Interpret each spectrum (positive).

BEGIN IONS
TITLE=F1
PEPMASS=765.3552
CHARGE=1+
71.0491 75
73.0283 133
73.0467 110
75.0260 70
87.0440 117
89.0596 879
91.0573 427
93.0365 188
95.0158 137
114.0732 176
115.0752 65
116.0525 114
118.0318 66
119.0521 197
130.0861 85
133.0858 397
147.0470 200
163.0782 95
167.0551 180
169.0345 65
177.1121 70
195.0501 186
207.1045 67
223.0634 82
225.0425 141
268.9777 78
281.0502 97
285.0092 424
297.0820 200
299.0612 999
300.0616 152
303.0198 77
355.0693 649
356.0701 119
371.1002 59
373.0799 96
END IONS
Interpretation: Fragments with one fitting formula: 130.0861 C6H12NO2+, 89.0596 C4H9O2+, 87.0440 C4H7O2+, 73.0283 C3H5O2+, 71.0491 C4H7O+. It comes off at 511 s.

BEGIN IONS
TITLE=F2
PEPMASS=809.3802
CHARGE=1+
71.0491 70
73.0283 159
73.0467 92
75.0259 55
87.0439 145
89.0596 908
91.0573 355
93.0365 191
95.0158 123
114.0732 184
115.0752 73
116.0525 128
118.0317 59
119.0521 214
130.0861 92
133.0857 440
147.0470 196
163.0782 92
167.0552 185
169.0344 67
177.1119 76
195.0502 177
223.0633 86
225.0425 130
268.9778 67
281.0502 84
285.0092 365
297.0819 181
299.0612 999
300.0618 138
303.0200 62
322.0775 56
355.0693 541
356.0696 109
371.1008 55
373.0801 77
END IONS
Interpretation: Fragments with one fitting formula: 130.0861 C6H12NO2+, 89.0596 C4H9O2+, 87.0439 C4H7O2+, 73.0283 C3H5O2+, 71.0491 C4H7O+. It comes off at 507 s.

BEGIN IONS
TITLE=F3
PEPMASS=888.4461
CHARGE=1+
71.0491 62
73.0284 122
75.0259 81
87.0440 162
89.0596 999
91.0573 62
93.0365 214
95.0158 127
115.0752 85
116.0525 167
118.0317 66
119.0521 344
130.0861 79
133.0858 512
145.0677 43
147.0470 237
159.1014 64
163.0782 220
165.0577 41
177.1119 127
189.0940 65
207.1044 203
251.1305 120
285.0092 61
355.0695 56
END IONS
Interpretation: Fragments with one fitting formula: 159.1014 C8H15O3+, 130.0861 C6H12NO2+, 115.0752 C6H11O2+, 89.0596 C4H9O2+, 87.0440 C4H7O2+, 73.0284 C3H5O2+, 71.0491 C4H7O+. It comes off at 508 s.

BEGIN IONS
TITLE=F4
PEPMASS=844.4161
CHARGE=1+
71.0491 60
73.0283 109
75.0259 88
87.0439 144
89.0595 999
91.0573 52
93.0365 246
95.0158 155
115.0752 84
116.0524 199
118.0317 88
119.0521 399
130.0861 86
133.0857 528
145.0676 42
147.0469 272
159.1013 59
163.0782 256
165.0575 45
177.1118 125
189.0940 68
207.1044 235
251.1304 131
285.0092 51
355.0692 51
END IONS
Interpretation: Fragments with one fitting formula: 159.1013 C8H15O3+, 130.0861 C6H12NO2+, 115.0752 C6H11O2+, 89.0595 C4H9O2+, 87.0439 C4H7O2+, 73.0283 C3H5O2+, 71.0491 C4H7O+. It comes off at 510 s.

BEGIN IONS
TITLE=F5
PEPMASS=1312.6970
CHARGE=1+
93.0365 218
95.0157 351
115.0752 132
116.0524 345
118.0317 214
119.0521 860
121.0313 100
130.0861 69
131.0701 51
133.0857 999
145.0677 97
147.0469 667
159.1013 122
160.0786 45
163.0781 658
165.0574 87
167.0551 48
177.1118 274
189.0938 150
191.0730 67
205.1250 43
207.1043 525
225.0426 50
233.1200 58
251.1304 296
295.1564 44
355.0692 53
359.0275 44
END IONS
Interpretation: Fragments with one fitting formula: 159.1013 C8H15O3+, 131.0701 C6H11O3+, 130.0861 C6H12NO2+, 115.0752 C6H11O2+. It comes off at 509 s.

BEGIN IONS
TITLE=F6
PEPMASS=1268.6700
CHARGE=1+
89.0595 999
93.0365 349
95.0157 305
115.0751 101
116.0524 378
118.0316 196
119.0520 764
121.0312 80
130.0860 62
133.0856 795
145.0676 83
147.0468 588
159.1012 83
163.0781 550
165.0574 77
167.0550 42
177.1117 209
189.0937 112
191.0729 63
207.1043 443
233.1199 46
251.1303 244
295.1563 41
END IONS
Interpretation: Fragments with one fitting formula: 159.1012 C8H15O3+, 130.0860 C6H12NO2+, 115.0751 C6H11O2+, 89.0595 C4H9O2+. It comes off at 510 s.

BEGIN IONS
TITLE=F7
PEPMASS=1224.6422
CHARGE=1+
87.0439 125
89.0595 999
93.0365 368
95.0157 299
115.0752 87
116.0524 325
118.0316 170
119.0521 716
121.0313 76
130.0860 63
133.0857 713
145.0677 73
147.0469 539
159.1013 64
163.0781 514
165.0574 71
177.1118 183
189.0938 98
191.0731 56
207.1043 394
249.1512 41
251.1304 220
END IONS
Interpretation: Fragments with one fitting formula: 159.1013 C8H15O3+, 130.0860 C6H12NO2+, 115.0752 C6H11O2+, 89.0595 C4H9O2+, 87.0439 C4H7O2+. It comes off at 512 s.

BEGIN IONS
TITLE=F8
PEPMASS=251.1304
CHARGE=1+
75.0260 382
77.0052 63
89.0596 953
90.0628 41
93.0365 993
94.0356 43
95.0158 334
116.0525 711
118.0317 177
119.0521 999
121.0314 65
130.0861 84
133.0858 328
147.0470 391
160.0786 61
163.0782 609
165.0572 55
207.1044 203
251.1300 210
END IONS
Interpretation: Formula candidates: C11H23O4S+, score 0.54. The first would be C11H22O4S as [M+H]+. If C11H23O4S+: peaks explained: 207.1044 C9H19O3S+, 165.0572 C6H13O3S+, 163.0782 C7H15O2S+, 147.0470 C6H11O2S+, 121.0314 C4H9O2S+, 119.0521 C5H11OS+, 95.0158 C2H7O2S+, 93.0365 C3H9OS+, 89.0596 C4H9O2+, 77.0052 C2H5OS+, 75.0260 C3H7S+. It comes off at 511 s.

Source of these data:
Source given for the study: built environment
Acquired on: Q Exactive
Preparation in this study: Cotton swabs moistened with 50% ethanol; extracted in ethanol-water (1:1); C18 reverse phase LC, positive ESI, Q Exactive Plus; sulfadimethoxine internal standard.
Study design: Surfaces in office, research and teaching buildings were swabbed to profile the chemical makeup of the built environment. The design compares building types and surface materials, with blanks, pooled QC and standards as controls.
Sample: method: C18 positive ESI Q Exactive Plus; extract: 50% ethanol; setting: research building; material: metal surface swab; surface location: building_door_handle
Data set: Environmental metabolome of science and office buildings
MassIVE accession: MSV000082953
